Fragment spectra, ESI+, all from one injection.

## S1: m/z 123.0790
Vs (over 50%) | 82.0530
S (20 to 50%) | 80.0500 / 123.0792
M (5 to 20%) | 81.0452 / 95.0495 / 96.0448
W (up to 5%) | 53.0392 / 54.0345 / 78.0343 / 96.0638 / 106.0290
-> Fragments with one fitting formula: 95.0495 C6H7O+, 81.0452 C4H5N2+, 80.0500 C5H6N+. Formula: undetermined. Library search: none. It comes off at 5.3 min.

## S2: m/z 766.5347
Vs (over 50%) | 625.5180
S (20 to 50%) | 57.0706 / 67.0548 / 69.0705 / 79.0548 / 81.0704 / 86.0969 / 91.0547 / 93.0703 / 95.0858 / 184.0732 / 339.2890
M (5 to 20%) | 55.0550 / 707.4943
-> Composition C43H77NO8P+; not identified further. Likely class: Glycerophospholipids. It comes off at 5.3 min.
Assigned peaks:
m/z 55.0550 C4H7+
m/z 57.0706 C4H9+
m/z 67.0548 C5H7+
m/z 69.0705 C5H9+
m/z 79.0548 C6H7+
m/z 81.0704 C6H9+
m/z 86.0969 C5H12N+
m/z 91.0547 C7H7+
m/z 93.0703 C7H9+
m/z 95.0858 C7H11+
m/z 184.0732 C5H15NO4P+
m/z 339.2890 C21H39O3+

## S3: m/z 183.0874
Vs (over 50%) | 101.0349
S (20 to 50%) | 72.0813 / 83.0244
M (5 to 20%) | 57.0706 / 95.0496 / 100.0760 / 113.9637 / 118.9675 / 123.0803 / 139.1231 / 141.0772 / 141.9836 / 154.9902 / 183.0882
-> Ranked ion formulas (unconfirmed): C7H11N4O2+ 0.81. The first would be C7H10N4O2 as [M+H]+. If C7H11N4O2+: fragments: 141.0772 C5H9N4O+, 101.0349 C3H5N2O2+, 100.0760 C5H10NO+, 83.0244 C3H3N2O+, 72.0813 C4H10N+, 57.0706 C4H9+. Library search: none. It comes off at 5.3 min.

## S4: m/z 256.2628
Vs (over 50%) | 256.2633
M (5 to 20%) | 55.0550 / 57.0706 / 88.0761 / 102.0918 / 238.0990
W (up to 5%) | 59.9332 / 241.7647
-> [M+H]+ of C16H33NO; a weak lead is Palmitamide, CCCCCCCCCCCCCCCC(N)=O or something close to it. It comes off at 5.3 min.
Assigned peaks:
m/z 55.0550 C4H7+
m/z 57.0706 C4H9+
m/z 88.0761 C4H10NO+
m/z 102.0918 C5H12NO+
m/z 256.2633 C16H34NO+ (precursor)
Possible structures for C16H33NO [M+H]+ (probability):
Palmitamide, CCCCCCCCCCCCCCCC(N)=O (69%)
none of these (31%)

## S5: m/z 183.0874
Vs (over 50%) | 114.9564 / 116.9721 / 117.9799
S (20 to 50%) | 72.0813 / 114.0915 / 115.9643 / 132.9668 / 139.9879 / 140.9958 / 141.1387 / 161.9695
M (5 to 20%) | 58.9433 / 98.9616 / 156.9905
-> Fragments with one fitting formula: 114.0915 C6H12NO+, 72.0813 C4H10N+. Formula: undetermined. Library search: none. It comes off at 5.4 min.

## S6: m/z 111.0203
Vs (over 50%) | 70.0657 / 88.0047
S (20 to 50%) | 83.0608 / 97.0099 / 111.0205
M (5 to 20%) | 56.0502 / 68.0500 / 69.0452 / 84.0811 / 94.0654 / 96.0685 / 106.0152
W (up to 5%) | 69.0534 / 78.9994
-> Formula: undetermined. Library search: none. It comes off at 5.4 min.

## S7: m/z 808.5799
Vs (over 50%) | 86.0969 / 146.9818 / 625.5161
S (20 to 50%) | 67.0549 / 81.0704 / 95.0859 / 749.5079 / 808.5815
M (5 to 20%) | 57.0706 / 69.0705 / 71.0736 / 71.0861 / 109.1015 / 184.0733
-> Tentative composition C44H84NNaO8P+. Likely class: Glycerophospholipids. It comes off at 5.4 min.
Assigned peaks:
m/z 57.0706 C4H9+
m/z 67.0549 C5H7+
m/z 69.0705 C5H9+
m/z 71.0861 C5H11+
m/z 81.0704 C6H9+
m/z 86.0969 C5H12N+
m/z 95.0859 C7H11+
m/z 109.1015 C8H13+
m/z 146.9818 C2H5NaO4P+
m/z 749.5079 C41H75NaO8P+ (C3H9N lost)
m/z 808.5815 C44H84NNaO8P+ (precursor)

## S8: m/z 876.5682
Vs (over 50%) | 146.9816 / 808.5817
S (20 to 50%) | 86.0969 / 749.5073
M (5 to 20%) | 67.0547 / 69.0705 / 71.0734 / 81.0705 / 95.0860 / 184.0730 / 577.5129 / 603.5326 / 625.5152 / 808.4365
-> Fragments with one fitting formula: 95.0860 C7H11+, 86.0969 C5H12N+, 81.0705 C6H9+, 69.0705 C5H9+, 67.0547 C5H7+. Formula: undetermined. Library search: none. It comes off at 5.4 min.

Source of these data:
Species: Golden Syrian hamster
Acquired on: Q Exactive Plus
This injection: method: C8 column, positive mode, Q Exactive Plus; material: gut; treatment: no antibiotics; health: infected with Leishmania donovani
Study: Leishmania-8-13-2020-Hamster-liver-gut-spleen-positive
